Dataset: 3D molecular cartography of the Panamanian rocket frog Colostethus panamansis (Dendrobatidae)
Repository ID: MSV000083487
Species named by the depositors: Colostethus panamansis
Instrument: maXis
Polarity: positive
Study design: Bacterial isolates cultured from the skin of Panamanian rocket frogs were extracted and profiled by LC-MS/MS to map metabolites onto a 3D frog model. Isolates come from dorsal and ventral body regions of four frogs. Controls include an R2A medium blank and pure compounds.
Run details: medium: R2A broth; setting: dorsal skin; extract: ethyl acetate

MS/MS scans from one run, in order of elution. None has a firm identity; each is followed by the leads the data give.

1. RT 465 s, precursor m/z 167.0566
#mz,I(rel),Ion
151.0236,100.00,C4H7O6+ (CH4 lost)
133.0120,35.89,C4H5O5+ (CH6O lost)
152.0222,22.09,
134.0139,11.71,
136.0115,10.94,
120.9626,10.83,
119.0004,9.84,
153.0148,7.88,
102.9623,7.77,
-> Ion formula probably C5H11O6+. A better scan would help confirm this. Estimated probability 0.68.
Structure candidates for C5H10O6 [M+H]+, most likely first: Xylonic acid, O=C(O)C(O)C(O)C(O)CO, p=0.22 | Xylan,Birch, OC1OC(O)C(O)C(O)C1O, p=0.03 | something else, p=0.75

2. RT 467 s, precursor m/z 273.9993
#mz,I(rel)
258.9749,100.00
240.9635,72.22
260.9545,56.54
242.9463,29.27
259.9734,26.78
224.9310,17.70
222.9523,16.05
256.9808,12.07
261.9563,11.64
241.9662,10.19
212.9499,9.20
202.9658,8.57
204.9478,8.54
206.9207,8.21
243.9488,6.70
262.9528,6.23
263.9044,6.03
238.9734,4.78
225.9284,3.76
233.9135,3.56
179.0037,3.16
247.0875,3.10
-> Reads as inorganic or metal-containing ion. Estimated probability 0.80.

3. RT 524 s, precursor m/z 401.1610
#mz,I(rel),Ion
315.0866,100.00,C17H15O6+ (C5H10O lost)
330.1075,96.73,
383.1477,69.04,C22H23O6+ (H2O lost)
217.0857,39.33,C13H13O3+ (C9H12O4 lost)
353.0999,33.15,C20H17O6+ (C2H8O lost)
291.1012,29.47,C19H15O3+ (C3H10O4 lost)
263.1037,28.44,C18H15O2+ (C4H10O5 lost)
167.0698,26.88,C9H11O3+
343.1167,26.54,C19H19O6+ (C3H6O lost)
247.0767,25.71,
351.1223,24.00,C21H19O5+ (CH6O2 lost)
337.1028,22.81,
279.1008,22.23,C18H15O3+ (C4H10O4 lost)
269.0793,21.07,C16H13O4+ (C6H12O3 lost)
368.1200,20.25,
293.0787,19.91,
307.1000,18.30,C19H15O4+ (C3H10O3 lost)
264.0813,16.89,
219.0788,15.34,C16H11O+ (C6H14O6 lost)
187.0758,15.22,C12H11O2+
251.1107,15.19,C10H19O7+ (C12H6 lost)
275.0703,14.51,
352.1277,14.49,
309.1107,14.39,C19H17O4+ (C3H8O3 lost)
236.0869,14.06,
323.1317,13.39,C20H19O4+ (C2H6O3 lost)
292.0717,13.02,
308.1059,12.99,
249.0903,12.74,C17H13O2+ (C5H12O5 lost)
282.0861,12.72,
356.1249,12.29,
316.0945,11.87,
339.1259,11.50,C20H19O5+ (C2H6O2 lost)
202.0645,11.16,
263.0700,11.13,
328.0873,11.13,
-> [M+H-H2O]+ of C22H26O8; a weak lead is syringaresinol, COc1cc(C2OCC3C(c4cc(OC)c(O)c(OC)c4)OCC23)cc(OC)c1O or something close to it. Estimated probability 0.62.
Structure candidates for C22H26O8 [M+H-H2O]+, most likely first: syringaresinol, COc1cc(C2OCC3C(c4cc(OC)c(O)c(OC)c4)OCC23)cc(OC)c1O, p=0.39 | something else, p=0.61

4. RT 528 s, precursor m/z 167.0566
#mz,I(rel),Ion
151.0244,100.00,C4H7O6+ (CH4 lost)
133.0133,62.94,C4H5O5+ (CH6O lost)
167.0582,22.91,
152.0210,18.88,
134.0164,16.82,
131.0388,11.33,
165.1103,9.44,
116.9503,8.41,
138.9913,7.47,
103.0209,5.75,
123.0791,5.75,
-> Ion formula probably C5H11O6+. A better scan would help confirm this. Estimated probability 0.78.
Structure candidates for C5H10O6 [M+H]+, most likely first: Xylonic acid, O=C(O)C(O)C(O)C(O)CO, p=0.25 | Xylan,Birch, OC1OC(O)C(O)C(O)C1O, p=0.03 | something else, p=0.72

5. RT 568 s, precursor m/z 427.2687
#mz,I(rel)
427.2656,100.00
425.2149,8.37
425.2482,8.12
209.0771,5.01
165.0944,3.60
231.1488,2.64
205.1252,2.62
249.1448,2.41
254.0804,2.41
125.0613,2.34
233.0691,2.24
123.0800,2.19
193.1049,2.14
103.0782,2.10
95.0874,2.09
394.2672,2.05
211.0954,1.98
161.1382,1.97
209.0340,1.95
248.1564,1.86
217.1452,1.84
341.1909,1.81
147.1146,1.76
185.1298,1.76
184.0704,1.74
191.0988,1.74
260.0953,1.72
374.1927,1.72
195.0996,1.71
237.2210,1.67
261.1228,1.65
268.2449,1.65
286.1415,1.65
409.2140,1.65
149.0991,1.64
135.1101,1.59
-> Low-mass fragments fit 125.0613 C7H9O2+, 95.0874 C7H11+.

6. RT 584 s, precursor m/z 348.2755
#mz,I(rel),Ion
173.1173,100.00,C9H17O3+ (C9H21NO2 lost)
109.1008,82.96,C8H13+
277.2169,76.46,C18H29O2+ (H9NO3 lost)
125.0964,52.93,C8H13O+
135.1177,52.93,C10H15+
149.1304,48.05,
95.0848,44.65,C7H11+
105.0712,34.77,C8H9+
151.1124,34.50,C10H15O+ (C8H23NO4 lost)
155.1048,34.23,C9H15O2+ (C9H23NO3 lost)
251.1283,31.25,
185.1327,29.91,C14H17+ (C4H21NO5 lost)
177.1260,29.37,C12H17O+ (C6H21NO4 lost)
143.0895,27.61,
97.1017,26.78,C7H13+
107.0969,24.49,
165.1299,24.49,
134.1012,24.08,
159.1150,22.60,C12H15+ (C6H23NO5 lost)
139.1099,21.66,C9H15O+
171.1131,20.57,
272.8241,20.03,
333.1968,19.35,
147.1193,19.08,
153.0940,19.08,
120.0889,18.13,
187.1419,17.46,
295.2256,16.92,C18H31O3+ (2 H2O + NH3 lost)
247.0860,16.78,
149.1083,15.56,
217.0447,15.43,
137.0933,15.30,
293.2096,15.01,
121.1020,14.88,C9H13+
252.1333,14.88,
115.0581,14.75,
-> Ion C18H38NO5+, likely [M+NH4]+ of C18H34O5; structure open. Estimated probability 0.75.

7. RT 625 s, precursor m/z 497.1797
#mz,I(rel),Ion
497.1780,100.00,precursor
233.0779,28.83,C11H14NaO4+
381.0947,23.39,C19H18NaO7+ (C6H12O2 lost)
382.0985,6.05,
437.2550,4.56,
377.2291,2.11,
195.1012,1.82,
305.0959,1.68,C14H18NaO6+ (C11H12O3 lost)
317.2112,1.64,
157.0866,1.51,C8H13O3+
234.0771,1.47,
383.1066,1.46,C19H20NaO7+ (C6H10O2 lost)
437.2112,1.43,
153.0928,1.41,C9H13O2+
165.1282,1.20,C11H17O+
495.3021,1.18,
494.3286,1.17,
119.0835,1.09,
187.1443,1.09,
125.0938,1.08,
149.1356,1.06,
167.0801,1.05,
495.2553,1.03,
149.0600,0.98,
293.1888,0.93,
207.1371,0.90,
236.1548,0.87,
349.1264,0.87,
-> Ion C25H30NaO9+, likely [M+Na]+ of C25H30O9; structure open. Class: Benzene and substituted derivatives. Estimated probability 0.88.

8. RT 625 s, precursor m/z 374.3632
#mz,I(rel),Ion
326.3408,100.00,C21H44NO+ (CH4O2 lost)
374.3637,92.29,precursor
131.0868,16.31,
118.0878,14.00,C5H12NO2+
95.0498,12.23,C6H7O+
356.3523,9.71,C22H46NO2+ (H2O lost)
327.3484,9.12,
109.1053,8.03,
354.3773,7.20,
119.0858,6.80,C9H11+
235.0789,6.46,
107.0493,6.06,
122.0844,5.96,
315.9210,5.72,
357.3590,5.57,
123.0429,5.52,
163.1447,5.47,
372.3513,5.47,
243.1776,5.22,
294.3143,5.22,C20H40N+ (C2H8O3 lost)
147.1180,5.03,C11H15+
149.0993,5.03,
217.1405,4.88,
252.2597,4.63,
107.0887,4.58,
149.1346,4.49,
117.1097,4.43,
147.0406,4.43,
339.2954,4.43,
145.1019,4.39,
161.0621,4.34,
110.0301,4.14,
149.0648,4.14,
141.0876,4.09,
156.9947,4.09,
303.1636,4.04,
-> Ion formula probably C22H48NO3+. Estimated probability 0.64.

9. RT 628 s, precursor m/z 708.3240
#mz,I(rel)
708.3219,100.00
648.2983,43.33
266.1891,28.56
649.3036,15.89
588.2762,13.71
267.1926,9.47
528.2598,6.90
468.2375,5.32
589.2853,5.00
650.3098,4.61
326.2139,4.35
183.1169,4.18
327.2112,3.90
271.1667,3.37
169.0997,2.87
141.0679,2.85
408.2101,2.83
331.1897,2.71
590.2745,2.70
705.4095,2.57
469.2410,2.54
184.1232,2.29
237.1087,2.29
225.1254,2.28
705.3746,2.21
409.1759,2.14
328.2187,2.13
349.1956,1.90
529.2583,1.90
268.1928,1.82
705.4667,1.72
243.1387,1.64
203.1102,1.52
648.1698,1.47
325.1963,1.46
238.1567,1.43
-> Losses from the precursor: C2H4O2 to 648.2983, C6H12O6 to 528.2598. Candidate ion formulas, none certain: C35H50NO14+ (94% of fragment height).

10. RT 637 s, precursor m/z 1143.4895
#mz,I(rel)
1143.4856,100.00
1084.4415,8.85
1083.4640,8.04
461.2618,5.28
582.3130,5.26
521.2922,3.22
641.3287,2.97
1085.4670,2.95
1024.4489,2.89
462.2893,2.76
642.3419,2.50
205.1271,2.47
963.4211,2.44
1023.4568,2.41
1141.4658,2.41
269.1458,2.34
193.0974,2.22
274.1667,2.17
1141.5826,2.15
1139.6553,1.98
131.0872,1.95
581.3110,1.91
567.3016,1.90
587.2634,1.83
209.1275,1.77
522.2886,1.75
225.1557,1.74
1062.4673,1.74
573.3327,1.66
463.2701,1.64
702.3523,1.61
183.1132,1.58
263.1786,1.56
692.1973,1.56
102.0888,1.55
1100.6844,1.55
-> Losses from the precursor: C2H4O2 to 1083.4640, C6H12O6 to 963.4211.

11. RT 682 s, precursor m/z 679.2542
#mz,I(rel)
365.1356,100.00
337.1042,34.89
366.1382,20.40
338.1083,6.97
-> Candidate ion formulas, none certain: C40H39O10+ (89% of fragment height).

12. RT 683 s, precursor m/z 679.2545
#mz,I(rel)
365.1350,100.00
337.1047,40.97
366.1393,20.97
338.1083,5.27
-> Candidate ion formulas, none certain: C40H39O10+ (86% of fragment height).

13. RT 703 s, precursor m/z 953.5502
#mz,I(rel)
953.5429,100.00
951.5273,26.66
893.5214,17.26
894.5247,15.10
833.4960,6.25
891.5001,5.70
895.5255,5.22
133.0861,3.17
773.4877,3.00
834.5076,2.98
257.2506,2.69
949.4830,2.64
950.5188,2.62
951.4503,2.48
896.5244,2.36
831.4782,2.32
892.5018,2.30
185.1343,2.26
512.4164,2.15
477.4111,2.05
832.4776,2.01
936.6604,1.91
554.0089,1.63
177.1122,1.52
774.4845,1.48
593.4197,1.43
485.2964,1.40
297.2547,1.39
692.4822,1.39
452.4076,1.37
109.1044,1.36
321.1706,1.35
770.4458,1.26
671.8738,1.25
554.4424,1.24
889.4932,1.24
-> Losses from the precursor: C2H4O2 to 893.5214, C6H12O6 to 773.4877.

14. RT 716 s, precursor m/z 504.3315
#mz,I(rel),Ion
504.3275,100.00,precursor
444.3053,24.72,C25H43NNaO4+ (C2H4O2 lost)
236.1279,18.32,
392.2038,15.47,C19H31NNaO6+ (C8H16 lost)
254.1407,14.03,C13H20NO4+
332.1825,9.98,C17H27NNaO4+ (C10H20O2 lost)
502.3118,6.67,
208.1337,5.50,C12H18NO2+
388.2419,4.88,C21H35NNaO4+ (C6H12O2 lost)
190.1230,4.71,C12H16NO+
181.1187,4.64,C9H18NaO2+
445.3214,4.37,
163.1138,4.30,
249.1116,4.12,
501.3571,3.11,
133.0652,3.06,C9H9O+
199.0940,2.94,C8H16NaO4+
272.1247,2.93,C14H19NNaO3+
390.1826,2.92,
218.1205,2.87,
255.1381,2.65,
135.1204,2.62,
135.0812,2.39,C9H11O+
330.1780,2.25,
461.2765,2.24,
181.0865,2.19,C10H13O3+
107.0508,2.17,C7H7O+
393.1987,2.09,
185.0810,2.06,C9H13O4+
442.2984,1.96,
246.1404,1.95,
147.1208,1.92,
502.3944,1.90,
121.1040,1.87,
153.0943,1.66,
305.1758,1.62,
-> Ion formula probably C27H47NNaO6+. Estimated probability 0.61.

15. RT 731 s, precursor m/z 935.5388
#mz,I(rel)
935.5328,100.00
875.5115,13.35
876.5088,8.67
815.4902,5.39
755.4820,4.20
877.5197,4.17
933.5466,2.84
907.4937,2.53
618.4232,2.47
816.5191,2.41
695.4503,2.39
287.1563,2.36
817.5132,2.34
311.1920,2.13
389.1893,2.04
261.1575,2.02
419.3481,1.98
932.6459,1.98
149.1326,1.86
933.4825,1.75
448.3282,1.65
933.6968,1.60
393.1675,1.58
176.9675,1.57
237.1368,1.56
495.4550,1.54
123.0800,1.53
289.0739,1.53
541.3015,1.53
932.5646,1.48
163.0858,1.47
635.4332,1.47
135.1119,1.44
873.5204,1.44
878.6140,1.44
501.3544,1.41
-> Losses from the precursor: C2H4O2 to 875.5115, C6H12O6 to 755.4820.

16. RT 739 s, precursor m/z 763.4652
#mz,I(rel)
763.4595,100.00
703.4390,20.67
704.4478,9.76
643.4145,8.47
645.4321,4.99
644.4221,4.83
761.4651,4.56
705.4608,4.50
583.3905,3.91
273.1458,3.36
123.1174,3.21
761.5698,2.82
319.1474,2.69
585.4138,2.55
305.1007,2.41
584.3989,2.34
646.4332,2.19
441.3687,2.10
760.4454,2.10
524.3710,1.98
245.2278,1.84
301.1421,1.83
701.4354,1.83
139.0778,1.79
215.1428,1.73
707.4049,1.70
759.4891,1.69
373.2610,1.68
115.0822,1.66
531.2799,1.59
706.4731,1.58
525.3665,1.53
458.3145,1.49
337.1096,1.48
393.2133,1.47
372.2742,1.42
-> Losses from the precursor: C2H4O2 to 703.4390. Low-mass fragments fit 123.1174 C9H15+.
